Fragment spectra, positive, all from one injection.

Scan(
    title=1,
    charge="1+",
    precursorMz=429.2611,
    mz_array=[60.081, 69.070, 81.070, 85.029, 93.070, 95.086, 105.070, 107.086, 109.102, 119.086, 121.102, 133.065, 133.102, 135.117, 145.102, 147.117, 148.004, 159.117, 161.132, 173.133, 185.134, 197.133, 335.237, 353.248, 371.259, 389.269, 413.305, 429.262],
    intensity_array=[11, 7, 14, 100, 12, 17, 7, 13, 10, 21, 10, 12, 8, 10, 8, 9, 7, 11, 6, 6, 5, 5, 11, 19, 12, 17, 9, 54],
    ann=["", "C5H9+", "C6H9+", "C4H5O2+", "C7H9+", "C7H11+", "C8H9+", "C8H11+", "C8H13+", "C9H11+", "C9H13+", "C9H9O+", "C10H13+", "C10H15+", "C11H13+", "C11H15+", "", "C12H15+", "C12H17+", "C13H17+", "C14H17+", "C15H17+", "C24H31O+ (H7NaO4 lost)", "C24H33O2+ (H5NaO3 lost)", "C24H35O3+ (H3NaO2 lost)", "C24H37O4+ (HNaO lost)", "", "C24H38NaO5+ (precursor)"]
)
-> Likely formula C24H38O5 ([M+Na]+, ion C24H38NaO5+). tR 4.3 min.

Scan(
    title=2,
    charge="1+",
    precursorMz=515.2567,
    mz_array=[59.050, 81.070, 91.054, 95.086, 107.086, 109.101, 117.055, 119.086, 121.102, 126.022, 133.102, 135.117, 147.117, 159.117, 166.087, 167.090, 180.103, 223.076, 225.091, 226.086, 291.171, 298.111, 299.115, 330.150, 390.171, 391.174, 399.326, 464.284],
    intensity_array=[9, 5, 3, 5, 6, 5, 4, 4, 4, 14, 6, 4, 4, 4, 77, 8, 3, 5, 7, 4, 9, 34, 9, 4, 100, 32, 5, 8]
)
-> Low-mass fragments fit 133.102 C10H13+, 109.101 C8H13+, 107.086 C8H11+, 59.050 C3H7O+. Formula: undetermined. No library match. tR 4.3 min.

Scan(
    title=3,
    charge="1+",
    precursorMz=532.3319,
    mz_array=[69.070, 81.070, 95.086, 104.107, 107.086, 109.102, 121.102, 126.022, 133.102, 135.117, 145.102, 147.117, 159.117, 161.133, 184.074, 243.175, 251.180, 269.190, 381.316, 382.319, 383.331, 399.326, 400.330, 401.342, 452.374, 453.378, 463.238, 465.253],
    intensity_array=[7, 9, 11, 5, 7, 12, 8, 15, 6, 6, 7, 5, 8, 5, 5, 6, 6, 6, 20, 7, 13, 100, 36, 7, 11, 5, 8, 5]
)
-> Neutral losses: SO3 to 452.374. Low-mass fragments fit 161.133 C12H17+, 159.117 C12H15+, 147.117 C11H15+, 145.102 C11H13+, 135.117 C10H15+, 133.102 C10H13+, 121.102 C9H13+, 109.102 C8H13+, 107.086 C8H11+, 104.107 C5H14NO+, 95.086 C7H11+, 81.070 C6H9+, 69.070 C5H9+. Formula: undetermined. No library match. tR 4.3 min.

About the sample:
Species: Mus musculus
Instrument: Q-Exactive
Material: feces
Genotype: Apoe knockout
Data set: ApoEKO IHC mousegut
